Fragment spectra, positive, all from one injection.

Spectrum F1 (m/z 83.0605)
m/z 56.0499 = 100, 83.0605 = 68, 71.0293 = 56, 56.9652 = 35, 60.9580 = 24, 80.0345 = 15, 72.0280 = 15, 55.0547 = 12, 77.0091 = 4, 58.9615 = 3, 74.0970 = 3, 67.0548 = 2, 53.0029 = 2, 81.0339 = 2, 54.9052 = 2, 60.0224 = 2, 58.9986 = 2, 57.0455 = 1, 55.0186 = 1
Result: Composition C4H7N2+; not identified further. This scan alone may not settle the call. RT 3.0 min.

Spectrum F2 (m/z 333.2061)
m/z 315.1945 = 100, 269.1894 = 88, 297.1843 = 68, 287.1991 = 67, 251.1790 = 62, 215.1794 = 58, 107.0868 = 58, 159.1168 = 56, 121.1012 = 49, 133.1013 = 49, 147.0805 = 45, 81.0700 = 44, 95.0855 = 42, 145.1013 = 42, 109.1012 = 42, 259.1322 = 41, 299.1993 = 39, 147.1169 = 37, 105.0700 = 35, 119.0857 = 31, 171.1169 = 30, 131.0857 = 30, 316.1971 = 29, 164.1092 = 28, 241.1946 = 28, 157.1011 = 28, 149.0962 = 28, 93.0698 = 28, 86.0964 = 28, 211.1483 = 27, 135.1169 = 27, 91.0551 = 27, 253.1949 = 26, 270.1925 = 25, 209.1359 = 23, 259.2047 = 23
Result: Mass differences fit H2O to 315.1945, 2 H2O to 297.1843, CH2O2 + H2O to 269.1894, C2H2O3 to 259.2047. By mass alone: 171.1169 C13H15+, 159.1168 C12H15+, 157.1011 C12H13+, 147.1169 C11H15+, 145.1013 C11H13+, 135.1169 C10H15+, 133.1013 C10H13+, 131.0857 C10H11+, 121.1012 C9H13+, 119.0857 C9H11+, 109.1012 C8H13+, 107.0868 C8H11+, 105.0700 C8H9+, 95.0855 C7H11+, 93.0698 C7H9+, 91.0551 C7H7+, 86.0964 C5H12N+, 81.0700 C6H9+. RT 3.0 min.

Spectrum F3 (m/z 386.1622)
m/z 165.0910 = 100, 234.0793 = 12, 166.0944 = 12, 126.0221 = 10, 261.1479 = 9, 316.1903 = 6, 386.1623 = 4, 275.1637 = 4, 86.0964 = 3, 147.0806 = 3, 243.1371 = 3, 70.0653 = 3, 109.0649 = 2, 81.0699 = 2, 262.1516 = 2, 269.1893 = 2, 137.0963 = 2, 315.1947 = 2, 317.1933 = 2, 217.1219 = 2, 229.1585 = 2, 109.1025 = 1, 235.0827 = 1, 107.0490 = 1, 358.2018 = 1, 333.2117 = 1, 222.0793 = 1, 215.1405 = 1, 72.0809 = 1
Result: Tentatively alpha-CEHC taurine, Cc1c(C)c2c(c(C)c1O)CCC(C)(CCC(=O)NCCS(=O)(=O)O)O2 (C18H27NO6S, [M+H]+). RT 3.0 min.
Candidates for C18H27NO6S [M+H]+, with the chance of each: alpha-CEHC taurine, Cc1c(C)c2c(c(C)c1O)CCC(C)(CCC(=O)NCCS(=O)(=O)O)O2 (68%); something else (32%)
Peaks: m/z 126.0221 C2H8NO3S+; m/z 165.0910 C10H13O2+; m/z 234.0793 C9H16NO4S+; m/z 261.1479 C16H21O3+; m/z 386.1623 C18H28NO6S+ (precursor)

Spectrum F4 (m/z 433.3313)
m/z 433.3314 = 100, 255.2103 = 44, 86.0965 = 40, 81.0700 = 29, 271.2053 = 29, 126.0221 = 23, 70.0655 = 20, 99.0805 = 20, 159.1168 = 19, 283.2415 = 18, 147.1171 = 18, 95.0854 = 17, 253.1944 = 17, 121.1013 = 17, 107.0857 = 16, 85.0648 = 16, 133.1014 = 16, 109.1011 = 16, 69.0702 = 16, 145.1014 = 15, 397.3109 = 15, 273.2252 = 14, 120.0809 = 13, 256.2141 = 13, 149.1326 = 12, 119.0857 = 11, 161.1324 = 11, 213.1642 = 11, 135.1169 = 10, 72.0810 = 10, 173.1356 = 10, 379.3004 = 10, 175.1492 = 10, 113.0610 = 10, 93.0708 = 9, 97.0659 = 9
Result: Mass differences fit 2 H2O to 397.3109, 3 H2O to 379.3004. By mass alone: 161.1324 C12H17+, 159.1168 C12H15+, 149.1326 C11H17+, 147.1171 C11H15+, 145.1014 C11H13+, 135.1169 C10H15+, 133.1014 C10H13+, 121.1013 C9H13+, 120.0809 C8H10N+, 119.0857 C9H11+, 109.1011 C8H13+, 107.0857 C8H11+, 97.0659 C6H9O+, 95.0854 C7H11+, 93.0708 C7H9+, 86.0965 C5H12N+, 81.0700 C6H9+, 72.0810 C4H10N+, 70.0655 C4H8N+, 69.0702 C5H9+. RT 3.0 min.

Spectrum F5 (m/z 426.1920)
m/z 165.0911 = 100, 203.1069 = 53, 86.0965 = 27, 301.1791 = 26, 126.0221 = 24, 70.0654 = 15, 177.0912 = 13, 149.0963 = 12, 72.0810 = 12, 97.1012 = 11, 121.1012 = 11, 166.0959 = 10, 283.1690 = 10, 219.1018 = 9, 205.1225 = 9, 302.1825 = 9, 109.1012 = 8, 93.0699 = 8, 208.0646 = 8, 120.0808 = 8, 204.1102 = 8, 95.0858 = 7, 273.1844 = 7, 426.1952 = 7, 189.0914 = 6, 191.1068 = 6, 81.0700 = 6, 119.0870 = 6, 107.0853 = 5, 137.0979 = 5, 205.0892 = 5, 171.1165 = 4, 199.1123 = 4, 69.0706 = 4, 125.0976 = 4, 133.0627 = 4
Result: Tentative composition C21H32NO6S+. RT 3.0 min.
Peaks: m/z 69.0706 C5H9+; m/z 70.0654 C4H8N+; m/z 72.0810 C4H10N+; m/z 81.0700 C6H9+; m/z 86.0965 C5H12N+; m/z 93.0699 C7H9+; m/z 95.0858 C7H11+; m/z 97.1012 C7H13+; m/z 107.0853 C8H11+; m/z 109.1012 C8H13+; m/z 120.0808 C8H10N+; m/z 121.1012 C9H13+; m/z 126.0221 C2H8NO3S+; m/z 149.0963 C10H13O+; m/z 165.0911 C10H13O2+; m/z 171.1165 C13H15+; m/z 177.0912 C11H13O2+; m/z 189.0914 C12H13O2+; m/z 191.1068 C12H15O2+; m/z 199.1123 C14H15O+; m/z 203.1069 C13H15O2+; m/z 205.0892 C9H17O3S+; m/z 205.1225 C13H17O2+; m/z 208.0646 C7H14NO4S+; m/z 219.1018 C13H15O3+; m/z 273.1844 C18H25O2+; m/z 283.1690 C19H23O2+; m/z 301.1791 C19H25O3+; m/z 426.1952 C21H32NO6S+ (precursor)

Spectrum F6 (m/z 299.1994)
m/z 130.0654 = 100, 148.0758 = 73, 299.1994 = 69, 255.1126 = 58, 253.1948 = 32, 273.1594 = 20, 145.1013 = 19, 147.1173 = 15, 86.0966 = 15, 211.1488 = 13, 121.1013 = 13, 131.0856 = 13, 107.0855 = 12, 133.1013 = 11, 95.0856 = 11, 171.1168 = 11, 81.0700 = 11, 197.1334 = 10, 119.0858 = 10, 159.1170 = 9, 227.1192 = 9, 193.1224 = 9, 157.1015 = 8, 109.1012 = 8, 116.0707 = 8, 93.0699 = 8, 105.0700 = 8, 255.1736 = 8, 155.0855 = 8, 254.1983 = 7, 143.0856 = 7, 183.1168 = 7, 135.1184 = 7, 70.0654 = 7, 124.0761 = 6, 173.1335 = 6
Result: Mass differences fit CH2O2 to 253.1948. By mass alone: 173.1335 C13H17+, 171.1168 C13H15+, 159.1170 C12H15+, 157.1015 C12H13+, 155.0855 C12H11+, 147.1173 C11H15+, 145.1013 C11H13+, 143.0856 C11H11+, 133.1013 C10H13+, 131.0856 C10H11+, 121.1013 C9H13+, 119.0858 C9H11+, 109.1012 C8H13+, 107.0855 C8H11+, 105.0700 C8H9+, 95.0856 C7H11+, 93.0699 C7H9+, 86.0966 C5H12N+, 81.0700 C6H9+, 70.0654 C4H8N+. RT 3.0 min.

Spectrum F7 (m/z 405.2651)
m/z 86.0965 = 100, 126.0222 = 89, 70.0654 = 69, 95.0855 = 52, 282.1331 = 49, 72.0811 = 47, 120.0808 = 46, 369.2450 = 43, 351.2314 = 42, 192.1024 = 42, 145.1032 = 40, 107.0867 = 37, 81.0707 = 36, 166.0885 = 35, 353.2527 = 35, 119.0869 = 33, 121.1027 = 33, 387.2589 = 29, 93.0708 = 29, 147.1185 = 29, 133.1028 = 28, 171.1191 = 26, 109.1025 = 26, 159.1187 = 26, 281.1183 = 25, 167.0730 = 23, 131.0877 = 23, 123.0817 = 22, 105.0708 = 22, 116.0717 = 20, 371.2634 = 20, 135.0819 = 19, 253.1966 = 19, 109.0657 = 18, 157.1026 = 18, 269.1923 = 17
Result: Mass differences fit 2 H2O to 369.2450. By mass alone: 120.0808 C8H10N+, 116.0717 C5H10NO2+, 109.0657 C7H9O+, 107.0867 C8H11+, 105.0708 C8H9+, 95.0855 C7H11+, 93.0708 C7H9+, 86.0965 C5H12N+, 81.0707 C6H9+, 72.0811 C4H10N+, 70.0654 C4H8N+. RT 3.0 min.

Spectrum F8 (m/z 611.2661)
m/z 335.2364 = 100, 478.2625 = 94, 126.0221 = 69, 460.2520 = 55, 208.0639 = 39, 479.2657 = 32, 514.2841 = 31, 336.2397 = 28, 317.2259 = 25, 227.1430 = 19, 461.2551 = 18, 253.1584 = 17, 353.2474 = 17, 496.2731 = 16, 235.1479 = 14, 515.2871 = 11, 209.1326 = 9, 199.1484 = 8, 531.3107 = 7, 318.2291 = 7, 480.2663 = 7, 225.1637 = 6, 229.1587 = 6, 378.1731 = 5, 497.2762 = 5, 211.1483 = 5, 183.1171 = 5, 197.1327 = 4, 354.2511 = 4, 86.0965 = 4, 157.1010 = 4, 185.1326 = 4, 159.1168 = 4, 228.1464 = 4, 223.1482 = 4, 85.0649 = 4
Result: Ion C26H47N2O10S2+, likely [M+NH4]+ of C26H43NO10S2; structure open. RT 3.0 min.
Peaks: m/z 86.0965 C5H12N+; m/z 126.0221 C2H8NO3S+; m/z 157.1010 C12H13+; m/z 183.1171 C14H15+; m/z 185.1326 C14H17+; m/z 197.1327 C15H17+; m/z 199.1484 C15H19+; m/z 208.0639 C7H14NO4S+; m/z 211.1483 C16H19+; m/z 225.1637 C17H21+; m/z 227.1430 C16H19O+; m/z 229.1587 C16H21O+; m/z 378.1731 C16H28NO9+; m/z 496.2731 C23H46NO6S2+; m/z 514.2841 C26H44NO7S+; m/z 531.3107 C26H47N2O7S+

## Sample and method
Source: Mus musculus
Instrument: Q-Exactive
Preparation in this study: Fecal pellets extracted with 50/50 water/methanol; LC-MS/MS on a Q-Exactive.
Extract: 50/50 water/methanol
Dose: 8 weeks
Treatment: intermittent hypoxia (IHH)
Material: feces
Time: collection 11
Latitude and longitude as deposited: 32.84 N, 117.26 W
Setting: In chamber
Medium: high-fat diet
Genotype: LDLR knockout
Cage: 1
Study: Mouse Fecal Metabolites
Tags: Mouse, Fecal, Feces
Repository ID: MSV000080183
